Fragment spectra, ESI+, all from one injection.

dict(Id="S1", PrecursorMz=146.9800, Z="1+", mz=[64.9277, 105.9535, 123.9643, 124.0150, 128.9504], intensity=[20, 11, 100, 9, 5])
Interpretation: Likely inorganic or metal-containing ion. (p = 0.80). RT = 194 s

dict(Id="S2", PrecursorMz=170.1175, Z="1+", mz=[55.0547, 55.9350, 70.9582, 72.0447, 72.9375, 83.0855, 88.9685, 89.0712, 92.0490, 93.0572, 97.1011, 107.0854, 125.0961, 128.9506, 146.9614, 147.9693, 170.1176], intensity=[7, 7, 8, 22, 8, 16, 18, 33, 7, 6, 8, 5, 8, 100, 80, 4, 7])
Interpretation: The ion is C9H16NO2+. Much of the strong signal is not assigned to this ion. RT = 203 s

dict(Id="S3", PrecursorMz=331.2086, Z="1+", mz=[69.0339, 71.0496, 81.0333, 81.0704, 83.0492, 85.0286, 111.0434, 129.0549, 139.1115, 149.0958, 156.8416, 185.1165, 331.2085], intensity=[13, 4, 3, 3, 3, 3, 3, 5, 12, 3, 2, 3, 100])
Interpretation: Formula candidates: C15H32NaO6+ (score 0.10, explains 87%). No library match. RT = 204 s

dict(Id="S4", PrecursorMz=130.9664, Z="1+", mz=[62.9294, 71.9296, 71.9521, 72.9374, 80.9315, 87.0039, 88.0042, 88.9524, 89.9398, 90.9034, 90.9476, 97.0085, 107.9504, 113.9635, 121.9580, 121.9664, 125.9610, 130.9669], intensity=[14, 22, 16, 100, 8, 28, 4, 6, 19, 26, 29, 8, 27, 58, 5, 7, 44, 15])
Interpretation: Likely inorganic or metal-containing ion. (p = 0.80). RT = 221 s

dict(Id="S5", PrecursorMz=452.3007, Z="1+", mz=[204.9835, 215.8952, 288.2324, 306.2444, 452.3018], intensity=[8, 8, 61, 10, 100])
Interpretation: Ion formula probably C25H42NO6+. (p = 0.83). RT = 247 s.
Annotated peaks: 288.2324: C19H30NO+; 452.3018: C25H42NO6+ (precursor)

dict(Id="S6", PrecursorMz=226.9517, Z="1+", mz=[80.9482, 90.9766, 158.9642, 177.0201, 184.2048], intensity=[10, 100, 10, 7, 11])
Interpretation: Likely salt cluster ion: C3H3O6Na4+. (p = 0.97). RT = 373 s

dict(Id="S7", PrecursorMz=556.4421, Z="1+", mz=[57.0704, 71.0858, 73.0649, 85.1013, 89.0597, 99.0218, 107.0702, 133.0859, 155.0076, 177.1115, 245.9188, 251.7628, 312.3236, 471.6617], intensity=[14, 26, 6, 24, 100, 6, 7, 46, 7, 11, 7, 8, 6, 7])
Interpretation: Likely Octaethylene glycol monododecyl ether, CCCCCCCCCCCCOCCOCCOCCOCCOCCOCCOCCOCCO or a close isomer (C28H58O9, [M+NH4]+). (p = 0.73). RT = 398 s.
Annotated peaks: 57.0704: C4H9+; 71.0858: C5H11+; 73.0649: C4H9O+; 85.1013: C6H13+; 89.0597: C4H9O2+; 107.0702: C4H11O3+; 133.0859: C6H13O3+; 177.1115: C8H17O4+
Possible structures for C28H58O9 [M+NH4]+ (probability): Octaethylene glycol monododecyl ether, CCCCCCCCCCCCOCCOCCOCCOCCOCCOCCOCCOCCO: 0.73; other: 0.27

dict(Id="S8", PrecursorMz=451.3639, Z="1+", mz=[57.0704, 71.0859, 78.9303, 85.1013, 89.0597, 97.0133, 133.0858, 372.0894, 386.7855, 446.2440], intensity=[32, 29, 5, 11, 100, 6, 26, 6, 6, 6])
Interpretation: Tentatively Hexaethylene glycol monododecyl ether, CCCCCCCCCCCCOCCOCCOCCOCCOCCOCCO or a related isomer (C24H50O7, [M+H]+). (p = 0.54). RT = 426 s.
Annotated peaks: 57.0704: C4H9+; 71.0859: C5H11+; 85.1013: C6H13+; 97.0133: CH5O5+
Possible structures for C24H50O7 [M+H]+ (probability): Hexaethylene glycol monododecyl ether, CCCCCCCCCCCCOCCOCCOCCOCCOCCOCCO: 0.54; other: 0.46

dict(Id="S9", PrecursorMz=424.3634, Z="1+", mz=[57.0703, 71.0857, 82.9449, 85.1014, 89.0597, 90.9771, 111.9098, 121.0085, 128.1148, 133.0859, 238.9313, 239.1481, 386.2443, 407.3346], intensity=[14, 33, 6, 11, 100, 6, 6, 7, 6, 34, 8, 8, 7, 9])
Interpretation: Tentatively Laureth-5, CCCCCCCCCCCCOCCOCCOCCOCCOCCO or a related isomer (C22H46O6, [M+NH4]+). (p = 0.67). RT = 426 s.
Annotated peaks: 57.0703: C4H9+; 71.0857: C5H11+; 85.1014: C6H13+; 239.1481: C10H23O6+
Possible structures for C22H46O6 [M+NH4]+ (probability): Laureth-5, CCCCCCCCCCCCOCCOCCOCCOCCOCCO: 0.67; CCCCCC(C)CCCCCOCCOCCOCCOCCOCCO: 0.07; CCCCCCCCC(C)CCOCCOCCOCCOCCOCCO: 0.06; CCCCCCC(C)CCCCOCCOCCOCCOCCOCCO: 0.03; other: 0.17

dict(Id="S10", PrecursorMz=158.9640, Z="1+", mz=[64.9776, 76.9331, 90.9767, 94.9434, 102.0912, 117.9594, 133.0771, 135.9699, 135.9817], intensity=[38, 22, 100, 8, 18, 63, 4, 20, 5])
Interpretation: Likely inorganic or metal-containing ion. (p = 0.80). RT = 475 s

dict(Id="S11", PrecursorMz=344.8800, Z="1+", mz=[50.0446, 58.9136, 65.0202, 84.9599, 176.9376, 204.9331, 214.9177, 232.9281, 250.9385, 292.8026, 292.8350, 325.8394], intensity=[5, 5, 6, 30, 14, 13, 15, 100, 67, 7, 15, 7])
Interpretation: Likely inorganic or metal-containing ion. (p = 0.80). RT = 729 s

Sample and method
MS platform: Q Exactive
Sample: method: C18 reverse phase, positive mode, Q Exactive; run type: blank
Title: ONR Primary - plasma
